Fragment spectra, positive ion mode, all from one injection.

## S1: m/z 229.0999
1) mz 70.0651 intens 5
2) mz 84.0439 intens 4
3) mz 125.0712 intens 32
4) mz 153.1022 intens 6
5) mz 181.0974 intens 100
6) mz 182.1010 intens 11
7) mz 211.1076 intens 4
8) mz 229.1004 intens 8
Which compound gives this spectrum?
Peaks explained: 181.0974 C9H13N2O2+, 153.1022 C8H13N2O+, 125.0712 C6H9N2O+, 70.0651 C4H8N+. [M+H]+ of C10H16N2O2S; a weak lead is cyclo(methionylpropyl), CSCCC1NC(=O)C2CCCN2C1=O or something close to it. Retention 1.0 min.
Candidates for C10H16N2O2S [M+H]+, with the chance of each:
- cyclo(methionylpropyl), CSCCC1NC(=O)C2CCCN2C1=O (0.60)
- other (0.40)

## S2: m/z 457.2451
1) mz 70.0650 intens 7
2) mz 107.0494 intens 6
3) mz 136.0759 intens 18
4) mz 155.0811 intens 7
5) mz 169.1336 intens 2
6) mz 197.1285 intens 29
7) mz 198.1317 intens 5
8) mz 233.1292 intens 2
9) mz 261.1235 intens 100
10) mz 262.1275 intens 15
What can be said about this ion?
Peaks explained: 261.1235 C14H17N2O3+, 197.1285 C10H17N2O2+, 136.0759 C8H10NO+, 70.0650 C4H8N+. [M+H]+ of C24H32N4O5; a weak lead is Mabetailiamide, CC(C)C1NC(=O)C2CCCN2C(=O)C(Cc2ccc(O)cc2)NC(=O)C2CCCN2C1=O or something close to it. Class: Carboxylic acids and derivatives. Retention 1.7 min.
Candidates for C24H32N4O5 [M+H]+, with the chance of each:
- Mabetailiamide, CC(C)C1NC(=O)C2CCCN2C(=O)C(Cc2ccc(O)cc2)NC(=O)C2CCCN2C1=O (0.60)
- other (0.40)

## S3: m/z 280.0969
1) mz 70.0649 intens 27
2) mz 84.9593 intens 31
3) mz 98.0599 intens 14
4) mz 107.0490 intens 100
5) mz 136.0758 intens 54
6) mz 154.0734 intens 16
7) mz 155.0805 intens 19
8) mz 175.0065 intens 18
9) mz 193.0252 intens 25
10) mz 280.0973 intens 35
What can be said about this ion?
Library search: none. Formula: undetermined. Small ions: 107.0490 C7H7O+, 98.0599 C5H8NO+, 70.0649 C4H8N+. Often a marker: 70.0649 (proline immonium); isomers are possible. Retention 1.9 min.

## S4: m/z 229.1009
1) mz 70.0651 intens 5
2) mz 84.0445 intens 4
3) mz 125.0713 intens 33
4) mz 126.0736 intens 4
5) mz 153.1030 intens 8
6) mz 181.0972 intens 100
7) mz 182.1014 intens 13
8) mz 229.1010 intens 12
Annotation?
[M+H]+ of C10H16N2O2S; a weak lead is cyclo(methionylpropyl), CSCCC1NC(=O)C2CCCN2C1=O or something close to it. Retention 2.3 min.
Candidates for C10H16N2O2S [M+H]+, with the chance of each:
- cyclo(methionylpropyl), CSCCC1NC(=O)C2CCCN2C1=O (0.60)
- other (0.40)

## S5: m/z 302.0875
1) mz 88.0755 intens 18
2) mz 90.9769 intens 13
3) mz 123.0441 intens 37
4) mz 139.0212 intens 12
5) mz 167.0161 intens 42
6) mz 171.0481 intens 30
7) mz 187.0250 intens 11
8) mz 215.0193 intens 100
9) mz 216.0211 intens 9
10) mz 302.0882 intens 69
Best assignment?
Best ion formula, uncertain: C13H20NO3S2+. Retention 3.1 min.

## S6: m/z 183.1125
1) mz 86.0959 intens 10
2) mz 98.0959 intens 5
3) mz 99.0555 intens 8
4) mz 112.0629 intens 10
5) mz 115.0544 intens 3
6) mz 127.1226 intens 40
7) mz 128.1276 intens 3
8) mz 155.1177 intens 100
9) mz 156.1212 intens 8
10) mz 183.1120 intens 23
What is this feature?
Fragment formulas: 155.1177 C8H15N2O+, 127.1226 C7H15N2+, 99.0555 C4H7N2O+, 86.0959 C5H12N+. Likely formula C9H14N2O2 ([M+H]+, ion C9H15N2O2+). Retention 3.3 min.
Candidates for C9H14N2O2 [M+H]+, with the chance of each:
- Cyclo(dehydroala-Leu), C=C1NC(=O)C(CC(C)C)NC1=O (0.25)
- Brevibactin B, CC=C1NC(=O)C(C(C)C)NC1=O (0.04)
- other (0.71)

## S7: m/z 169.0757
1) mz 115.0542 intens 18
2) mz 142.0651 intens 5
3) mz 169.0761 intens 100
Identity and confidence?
Main product ions: 142.0651 C10H8N+, 115.0542 C9H7+. Tentatively Norharman, c1ccc2c(c1)[nH]c1cnccc12 (C11H8N2, [M+H]+). Retention 3.4 min.
Candidates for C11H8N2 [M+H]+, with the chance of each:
- Norharman, c1ccc2c(c1)[nH]c1cnccc12 (0.54)
- 5-Carboline, c1ccc2c(c1)[nH]c1ccncc12 (0.04)
- other (0.42)

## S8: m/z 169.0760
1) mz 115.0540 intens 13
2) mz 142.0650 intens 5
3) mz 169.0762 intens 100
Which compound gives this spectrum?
Tentatively Norharman, c1ccc2c(c1)[nH]c1cnccc12 (C11H8N2, [M+H]+). Retention 3.7 min.
Candidates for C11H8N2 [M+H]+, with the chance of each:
- Norharman, c1ccc2c(c1)[nH]c1cnccc12 (0.54)
- 5-Carboline, c1ccc2c(c1)[nH]c1ccncc12 (0.04)
- other (0.42)

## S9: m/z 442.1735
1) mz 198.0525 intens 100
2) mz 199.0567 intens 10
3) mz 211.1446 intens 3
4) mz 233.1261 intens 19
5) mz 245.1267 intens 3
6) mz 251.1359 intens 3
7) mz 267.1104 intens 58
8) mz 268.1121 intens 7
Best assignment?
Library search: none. Tentative formulas, best first: C24H25N3NaO4+, score 0.24. Retention 4.0 min.

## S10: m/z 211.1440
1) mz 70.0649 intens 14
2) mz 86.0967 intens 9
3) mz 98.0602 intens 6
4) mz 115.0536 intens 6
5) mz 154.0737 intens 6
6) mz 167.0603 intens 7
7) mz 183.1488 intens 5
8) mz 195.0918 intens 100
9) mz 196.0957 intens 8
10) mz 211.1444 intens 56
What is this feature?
Assigned ions: 115.0536 C9H7+, 98.0602 C5H8NO+, 86.0967 C5H12N+, 70.0649 C4H8N+. Ion formula C11H19N2O2+; adduct and structure open. Some main peaks are unassigned, so the spectrum may be mixed. Retention 4.4 min.

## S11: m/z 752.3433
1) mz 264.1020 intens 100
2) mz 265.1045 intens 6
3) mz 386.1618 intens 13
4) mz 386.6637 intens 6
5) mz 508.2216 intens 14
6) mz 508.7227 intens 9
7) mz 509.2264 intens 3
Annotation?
Best ion formula, uncertain: C35H51N7NaO8S+. Another ion of the same compound would help confirm this. Retention 4.6 min.

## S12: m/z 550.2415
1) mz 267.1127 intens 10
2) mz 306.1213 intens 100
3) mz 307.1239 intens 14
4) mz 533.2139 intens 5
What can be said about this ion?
Likely formula C30H33N5O4 ([M+Na]+, ion C30H33N5NaO4+). Another ion of the same compound would help confirm this. Retention 4.6 min.

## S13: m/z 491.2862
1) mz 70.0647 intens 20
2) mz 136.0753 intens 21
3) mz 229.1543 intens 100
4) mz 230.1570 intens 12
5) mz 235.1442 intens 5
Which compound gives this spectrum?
[M+H]+ of C25H38N4O6; a weak lead is tyrosyl-l-valyl-l-prolyl-l-leucine, CC(C)CC(NC(=O)C1CCCN1C(=O)C(NC(=O)C(N)Cc1ccc(O)cc1)C(C)C)C(=O)O or something close to it. Retention 4.8 min.
Candidates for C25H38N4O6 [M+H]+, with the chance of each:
- tyrosyl-l-valyl-l-prolyl-l-leucine, CC(C)CC(NC(=O)C1CCCN1C(=O)C(NC(=O)C(N)Cc1ccc(O)cc1)C(C)C)C(=O)O (0.39)
- CCC(C)C(NC(=O)C1CCCN1C(=O)C(NC(=O)C(N)Cc1ccc(O)cc1)C(C)C)C(=O)O (in silico) (0.04)
- other (0.57)

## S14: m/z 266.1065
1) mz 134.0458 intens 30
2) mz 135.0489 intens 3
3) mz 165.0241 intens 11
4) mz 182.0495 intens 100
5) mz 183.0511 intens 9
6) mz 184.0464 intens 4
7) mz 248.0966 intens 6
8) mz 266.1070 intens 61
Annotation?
Main product ions: 248.0966 C11H14N5S+, 182.0495 C6H8N5S+, 134.0458 C5H4N5+. Likely CSc1nc(NCC=C(C)CO)c2[nH]cnc2n1 (C11H15N5OS, [M+H]+). Retention 4.9 min.
Candidates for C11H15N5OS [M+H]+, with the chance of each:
- CSc1nc(NCC=C(C)CO)c2[nH]cnc2n1 (0.73)
- other (0.27)

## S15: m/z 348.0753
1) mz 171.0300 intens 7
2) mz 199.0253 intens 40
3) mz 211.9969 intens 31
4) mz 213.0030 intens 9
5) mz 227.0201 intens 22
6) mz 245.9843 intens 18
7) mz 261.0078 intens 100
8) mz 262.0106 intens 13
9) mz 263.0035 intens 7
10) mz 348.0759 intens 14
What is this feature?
Assigned ions: 261.0078 C10H13O2S3+, 227.0201 C10H11O2S2+, 199.0253 C9H11OS2+, 171.0300 C8H11S2+. Best ion formula, uncertain: C14H22NO3S3+. Retention 5.0 min.

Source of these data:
Organism or sample type: Burkholderia
Instrument: impact
Strain: Burkholderia cenocepacia C5424
Medium: LB
Extract: ethyl acetate
Time: 24 h
Study: Burkholderia trimethoprim LB
